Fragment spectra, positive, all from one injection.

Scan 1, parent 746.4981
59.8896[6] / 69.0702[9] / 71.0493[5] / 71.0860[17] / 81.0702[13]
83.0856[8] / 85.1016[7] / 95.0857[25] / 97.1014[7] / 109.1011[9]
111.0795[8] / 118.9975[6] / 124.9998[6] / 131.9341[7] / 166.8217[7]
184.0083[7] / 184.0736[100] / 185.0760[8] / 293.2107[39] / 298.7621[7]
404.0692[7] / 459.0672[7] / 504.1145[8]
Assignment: C39H73NO10P+; most likely C39H72NO10P as [M+H]+. No structure assigned. Class: Glycerophospholipids. Retention time: 512 s.
Annotated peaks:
- 69.0702 C5H9+
- 71.0493 C4H7O+
- 71.0860 C5H11+
- 81.0702 C6H9+
- 83.0856 C6H11+
- 85.1016 C6H13+
- 95.0857 C7H11+
- 97.1014 C7H13+
- 109.1011 C8H13+
- 118.9975 C3H3O5+
- 124.9998 C2H6O4P+
- 184.0736 C5H15NO4P+
- 293.2107 C18H29O3+

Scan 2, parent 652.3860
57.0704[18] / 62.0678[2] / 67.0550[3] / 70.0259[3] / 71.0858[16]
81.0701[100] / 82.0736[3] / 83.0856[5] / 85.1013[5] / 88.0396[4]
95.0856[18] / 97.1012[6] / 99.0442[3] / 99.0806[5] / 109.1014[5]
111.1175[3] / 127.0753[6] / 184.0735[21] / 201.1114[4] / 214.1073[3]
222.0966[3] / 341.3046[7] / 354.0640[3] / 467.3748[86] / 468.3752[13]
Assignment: Tentatively the lipid PS 25:1;O (C31H58NO11P, [M+H]+). Retention time: 462 s.
Annotated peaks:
- 57.0704 C4H9+
- 71.0858 C5H11+
- 81.0701 C6H9+
- 83.0856 C6H11+
- 85.1013 C6H13+
- 95.0856 C7H11+
- 97.1012 C7H13+
- 99.0806 C6H11O+
- 109.1014 C8H13+
- 127.0753 C7H11O2+
- 184.0735 C5H15NO4P+
- 341.3046 C21H41O3+
- 467.3748 C28H51O5+ (C3H8NO6P lost)

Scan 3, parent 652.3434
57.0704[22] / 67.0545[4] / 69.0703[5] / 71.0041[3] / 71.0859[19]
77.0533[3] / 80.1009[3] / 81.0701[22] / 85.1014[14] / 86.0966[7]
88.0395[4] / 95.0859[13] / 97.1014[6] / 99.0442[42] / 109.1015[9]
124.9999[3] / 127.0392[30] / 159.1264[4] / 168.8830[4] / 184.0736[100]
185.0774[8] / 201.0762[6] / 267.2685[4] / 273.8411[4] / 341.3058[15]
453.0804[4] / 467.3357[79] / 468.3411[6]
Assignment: C30H55NO12P+; most likely C30H54NO12P as [M+H]+. No structure assigned. Class: Glycerophospholipids. Retention time: 455 s.
Annotated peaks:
- 57.0704 C4H9+
- 69.0703 C5H9+
- 71.0859 C5H11+
- 81.0701 C6H9+
- 85.1014 C6H13+
- 86.0966 C5H12N+
- 95.0859 C7H11+
- 97.1014 C7H13+
- 99.0442 C5H7O2+
- 109.1015 C8H13+
- 127.0392 C6H7O3+
- 184.0736 C5H15NO4P+
- 201.0762 C9H13O5+
- 267.2685 C18H35O+
- 341.3058 C21H41O3+
- 467.3357 C27H47O6+ (C3H8NO6P lost)

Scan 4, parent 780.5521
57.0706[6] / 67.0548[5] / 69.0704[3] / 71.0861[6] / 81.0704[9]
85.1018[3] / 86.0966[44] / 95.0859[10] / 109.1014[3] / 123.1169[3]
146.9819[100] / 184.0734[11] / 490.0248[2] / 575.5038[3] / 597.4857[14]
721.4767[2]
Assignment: C42H80NNaO8P+; most likely C42H80NO8P as [M+Na]+. No structure assigned. Retention time: 474 s.
Annotated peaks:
- 57.0706 C4H9+
- 67.0548 C5H7+
- 71.0861 C5H11+
- 81.0704 C6H9+
- 86.0966 C5H12N+
- 95.0859 C7H11+
- 146.9819 C2H5NaO4P+

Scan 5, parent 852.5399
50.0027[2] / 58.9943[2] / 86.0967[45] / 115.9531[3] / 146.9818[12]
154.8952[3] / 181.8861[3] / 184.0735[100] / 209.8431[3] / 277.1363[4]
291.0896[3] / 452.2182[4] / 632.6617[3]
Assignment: Ion formula probably C46H79NO11P+. This scan alone may not settle the call. Retention time: 463 s.
Annotated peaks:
- 86.0967 C5H12N+
- 184.0735 C5H15NO4P+
Ranked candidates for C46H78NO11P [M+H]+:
- CCCCCC=CCC(O)C=CC=CC=CC(O)CCCC(=O)OCC(COP(=O)([O-])OCC[N+](C)(C)C)OC(=O)CCCCCCCCc1oc(CCC)c(C)c1C, p=0.12
- CCCCCC=CCC(O)C=CC=CC=CC(O)CCCC(=O)OC(COC(=O)CCCCCCCCc1oc(CCC)c(C)c1C)COP(=O)([O-])OCC[N+](C)(C)C, p=0.05
- CCCCCC(O)C=CC=CCC=CC=CC(O)CCCC(=O)OCC(COP(=O)([O-])OCC[N+](C)(C)C)OC(=O)CCCCCCCCc1oc(CCC)c(C)c1C, p=0.03
- CCCCCC(O)C=CC=CCC=CC=CC(O)CCCC(=O)OC(COC(=O)CCCCCCCCc1oc(CCC)c(C)c1C)COP(=O)([O-])OCC[N+](C)(C)C, p=0.03
- something else, p=0.77

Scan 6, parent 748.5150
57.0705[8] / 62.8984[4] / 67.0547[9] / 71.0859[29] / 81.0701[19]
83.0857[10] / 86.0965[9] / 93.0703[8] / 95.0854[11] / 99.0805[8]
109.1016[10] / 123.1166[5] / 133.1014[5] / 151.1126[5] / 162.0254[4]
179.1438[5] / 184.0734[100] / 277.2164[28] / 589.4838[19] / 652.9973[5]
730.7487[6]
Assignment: Ion formula probably C39H75NO10P+. Retention time: 488 s.
Annotated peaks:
- 57.0705 C4H9+
- 67.0547 C5H7+
- 71.0859 C5H11+
- 81.0701 C6H9+
- 83.0857 C6H11+
- 86.0965 C5H12N+
- 93.0703 C7H9+
- 95.0854 C7H11+
- 99.0805 C6H11O+
- 109.1016 C8H13+
- 123.1166 C9H15+
- 133.1014 C10H13+
- 151.1126 C10H15O+
- 179.1438 C12H19O+
- 184.0734 C5H15NO4P+
- 277.2164 C18H29O2+
- 589.4838 C37H65O5+ (C2H10NO5P lost)

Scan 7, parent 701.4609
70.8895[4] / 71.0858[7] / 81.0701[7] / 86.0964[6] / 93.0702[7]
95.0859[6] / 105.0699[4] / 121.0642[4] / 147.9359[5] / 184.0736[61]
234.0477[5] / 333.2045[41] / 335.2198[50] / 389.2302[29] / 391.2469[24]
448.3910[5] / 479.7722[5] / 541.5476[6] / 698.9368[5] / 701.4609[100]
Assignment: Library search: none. Formula: undetermined. Fragments with one fitting formula: 105.0699 C8H9+, 95.0859 C7H11+, 93.0702 C7H9+, 86.0964 C5H12N+, 81.0701 C6H9+, 71.0858 C5H11+. Retention time: 483 s.

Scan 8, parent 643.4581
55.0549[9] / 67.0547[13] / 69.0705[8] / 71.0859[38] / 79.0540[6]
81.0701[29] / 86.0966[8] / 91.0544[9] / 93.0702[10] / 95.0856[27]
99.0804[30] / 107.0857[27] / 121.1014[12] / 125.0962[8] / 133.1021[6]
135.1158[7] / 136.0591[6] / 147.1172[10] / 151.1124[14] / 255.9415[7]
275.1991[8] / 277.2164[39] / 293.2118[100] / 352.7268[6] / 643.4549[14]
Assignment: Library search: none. Formula candidates: C39H63O7+ 0.81. If right, neutral C39H62O7, [M+H]+. Under C39H63O7+: assigned ions: 293.2118 C18H29O3+, 277.2164 C18H29O2+, 151.1124 C10H15O+, 147.1172 C11H15+, 133.1021 C10H13+, 125.0962 C8H13O+, 121.1014 C9H13+, 107.0857 C8H11+, 99.0804 C6H11O+, 95.0856 C7H11+, 93.0702 C7H9+, 91.0544 C7H7+, 81.0701 C6H9+, 79.0540 C6H7+, 71.0859 C5H11+, 69.0705 C5H9+, 67.0547 C5H7+, 55.0549 C4H7+. Retention time: 474 s.

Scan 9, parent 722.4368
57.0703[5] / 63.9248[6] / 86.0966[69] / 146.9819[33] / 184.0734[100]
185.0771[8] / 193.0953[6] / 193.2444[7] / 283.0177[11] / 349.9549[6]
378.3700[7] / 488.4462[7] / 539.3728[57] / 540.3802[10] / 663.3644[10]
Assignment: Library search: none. Formula: undetermined. Fragments with one fitting formula: 86.0966 C5H12N+, 57.0703 C4H9+. Retention time: 452 s.

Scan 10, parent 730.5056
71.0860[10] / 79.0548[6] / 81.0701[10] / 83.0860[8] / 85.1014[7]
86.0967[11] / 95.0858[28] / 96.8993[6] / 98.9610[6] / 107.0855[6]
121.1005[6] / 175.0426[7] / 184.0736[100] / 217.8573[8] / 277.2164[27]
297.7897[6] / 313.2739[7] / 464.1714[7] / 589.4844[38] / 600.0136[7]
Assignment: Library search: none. Formula candidates: C46H68NO6+ 0.44. Fragments with one fitting formula: 107.0855 C8H11+, 95.0858 C7H11+, 86.0967 C5H12N+, 85.1014 C6H13+, 83.0860 C6H11+, 81.0701 C6H9+, 79.0548 C6H7+, 71.0860 C5H11+. Retention time: 489 s.

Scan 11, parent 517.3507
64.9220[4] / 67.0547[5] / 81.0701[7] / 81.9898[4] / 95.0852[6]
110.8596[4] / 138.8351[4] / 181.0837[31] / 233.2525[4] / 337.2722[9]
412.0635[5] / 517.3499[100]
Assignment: Ion formula probably C29H50NaO6+. Retention time: 507 s.
Annotated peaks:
- 67.0547 C5H7+
- 81.0701 C6H9+
- 95.0852 C7H11+
- 181.0837 C8H14NaO3+
- 337.2722 C19H38NaO3+ (C10H12O3 lost)
- 517.3499 C29H50NaO6+ (precursor)

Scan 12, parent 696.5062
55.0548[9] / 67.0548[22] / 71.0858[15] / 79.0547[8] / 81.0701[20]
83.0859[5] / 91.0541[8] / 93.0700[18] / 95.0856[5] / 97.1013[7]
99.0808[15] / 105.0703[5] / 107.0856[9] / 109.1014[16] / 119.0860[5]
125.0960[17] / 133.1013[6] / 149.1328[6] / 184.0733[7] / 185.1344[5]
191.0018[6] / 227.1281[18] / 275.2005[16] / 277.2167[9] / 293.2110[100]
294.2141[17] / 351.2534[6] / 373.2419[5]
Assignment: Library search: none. Formula candidates: C39H70NO9+ 0.68. If right, neutral C39H69NO9, [M+H]+. Under C39H70NO9+: main product ions: 351.2534 C21H35O4+, 293.2110 C18H29O3+, 277.2167 C18H29O2+, 275.2005 C18H27O2+, 227.1281 C12H19O4+, 149.1328 C11H17+, 133.1013 C10H13+, 125.0960 C8H13O+, 119.0860 C9H11+, 109.1014 C8H13+, 107.0856 C8H11+, 105.0703 C8H9+, 99.0808 C6H11O+, 97.1013 C7H13+, 95.0856 C7H11+, 93.0700 C7H9+, 91.0541 C7H7+, 83.0859 C6H11+, 81.0701 C6H9+, 79.0547 C6H7+, 71.0858 C5H11+, 67.0548 C5H7+, 55.0548 C4H7+. Retention time: 474 s.

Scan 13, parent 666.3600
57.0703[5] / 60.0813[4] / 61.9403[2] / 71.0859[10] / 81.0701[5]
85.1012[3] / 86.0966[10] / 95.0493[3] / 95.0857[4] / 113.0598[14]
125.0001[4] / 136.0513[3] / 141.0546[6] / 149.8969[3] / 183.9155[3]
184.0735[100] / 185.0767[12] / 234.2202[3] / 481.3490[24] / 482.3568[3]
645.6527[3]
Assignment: Tentatively the lipid PS 25:2;O2 (C31H56NO12P, [M+H]+). Retention time: 461 s.
Annotated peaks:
- 57.0703 C4H9+
- 60.0813 C3H10N+
- 71.0859 C5H11+
- 81.0701 C6H9+
- 86.0966 C5H12N+
- 95.0857 C7H11+
- 113.0598 C6H9O2+
- 125.0001 C2H6O4P+
- 141.0546 C7H9O3+
- 184.0735 C5H15NO4P+

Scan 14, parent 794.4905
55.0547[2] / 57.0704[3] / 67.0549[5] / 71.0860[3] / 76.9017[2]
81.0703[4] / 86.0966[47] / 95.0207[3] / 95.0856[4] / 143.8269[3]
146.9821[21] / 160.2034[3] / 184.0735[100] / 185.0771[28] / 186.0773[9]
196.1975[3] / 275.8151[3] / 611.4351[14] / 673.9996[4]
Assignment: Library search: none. Formula: undetermined. Fragments with one fitting formula: 86.0966 C5H12N+, 67.0549 C5H7+. Retention time: 504 s.

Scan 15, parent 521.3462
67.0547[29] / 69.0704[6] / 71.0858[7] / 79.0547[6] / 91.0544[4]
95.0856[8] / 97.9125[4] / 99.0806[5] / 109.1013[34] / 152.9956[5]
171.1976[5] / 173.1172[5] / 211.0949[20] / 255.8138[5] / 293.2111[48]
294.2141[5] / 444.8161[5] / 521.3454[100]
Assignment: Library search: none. Formula candidates: C28H50NaO7+ 0.11. Fragments with one fitting formula: 109.1013 C8H13+, 99.0806 C6H11O+, 95.0856 C7H11+, 91.0544 C7H7+, 79.0547 C6H7+, 71.0858 C5H11+, 69.0704 C5H9+, 67.0547 C5H7+. Retention time: 476 s.

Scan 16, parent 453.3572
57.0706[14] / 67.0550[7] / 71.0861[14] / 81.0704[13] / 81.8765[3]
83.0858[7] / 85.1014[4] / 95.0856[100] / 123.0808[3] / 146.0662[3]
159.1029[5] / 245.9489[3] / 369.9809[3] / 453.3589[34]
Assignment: Ion formula probably C27H49O5+. Retention time: 525 s.
Annotated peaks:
- 57.0706 C4H9+
- 67.0550 C5H7+
- 71.0861 C5H11+
- 81.0704 C6H9+
- 83.0858 C6H11+
- 95.0856 C7H11+
- 453.3589 C27H49O5+ (precursor)

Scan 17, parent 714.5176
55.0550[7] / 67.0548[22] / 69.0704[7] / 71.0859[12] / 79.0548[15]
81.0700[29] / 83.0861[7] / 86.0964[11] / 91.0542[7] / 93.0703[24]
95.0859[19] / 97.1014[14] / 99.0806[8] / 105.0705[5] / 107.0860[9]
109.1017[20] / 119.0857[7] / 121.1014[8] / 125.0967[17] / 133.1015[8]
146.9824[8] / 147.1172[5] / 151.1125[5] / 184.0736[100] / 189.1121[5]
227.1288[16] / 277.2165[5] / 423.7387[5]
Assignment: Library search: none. Formula: undetermined. Fragments with one fitting formula: 133.1015 C10H13+, 125.0967 C8H13O+, 121.1014 C9H13+, 119.0857 C9H11+, 109.1017 C8H13+, 107.0860 C8H11+, 99.0806 C6H11O+, 97.1014 C7H13+, 95.0859 C7H11+, 93.0703 C7H9+, 91.0542 C7H7+, 86.0964 C5H12N+, 83.0861 C6H11+, 81.0700 C6H9+, 79.0548 C6H7+, 71.0859 C5H11+, 69.0704 C5H9+, 67.0548 C5H7+. Retention time: 462 s.

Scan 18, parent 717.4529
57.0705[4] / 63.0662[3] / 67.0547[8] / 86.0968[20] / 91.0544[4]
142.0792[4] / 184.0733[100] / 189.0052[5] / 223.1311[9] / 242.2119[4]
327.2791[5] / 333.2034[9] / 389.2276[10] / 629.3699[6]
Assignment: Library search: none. Formula: undetermined. Fragments with one fitting formula: 86.0968 C5H12N+, 67.0547 C5H7+. Retention time: 475 s.

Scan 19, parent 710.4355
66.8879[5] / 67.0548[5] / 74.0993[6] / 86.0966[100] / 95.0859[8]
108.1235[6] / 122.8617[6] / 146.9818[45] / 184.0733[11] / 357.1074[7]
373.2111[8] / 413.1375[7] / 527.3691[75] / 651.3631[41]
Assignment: Tentatively the lipid PC 28:3;O (C36H66NO9P, [M+Na]+). Retention time: 464 s.
Annotated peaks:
- 67.0548 C5H7+
- 86.0966 C5H12N+
- 95.0859 C7H11+
- 146.9818 C2H5NaO4P+
- 357.1074 C14H23NaO7P+
- 373.2111 C17H35NaO5P+
- 651.3631 C33H57NaO9P+ (C3H9N lost)

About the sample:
Organism or sample type: Mus musculus
Mass spectrometer: Q Exactive
Study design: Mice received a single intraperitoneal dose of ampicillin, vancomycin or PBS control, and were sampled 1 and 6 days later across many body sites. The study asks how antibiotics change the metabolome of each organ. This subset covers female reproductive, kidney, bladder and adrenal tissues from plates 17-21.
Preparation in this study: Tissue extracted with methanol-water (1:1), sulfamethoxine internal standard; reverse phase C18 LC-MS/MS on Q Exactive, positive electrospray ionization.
Method: C18 reverse phase, positive ESI, Q Exactive
Extract: methanol-water (1:1)
Sex: female
Material: ovary
Project: ABX 3D Mouse Plates 17-21
Tags: Antibiotics, mouse models
Accession: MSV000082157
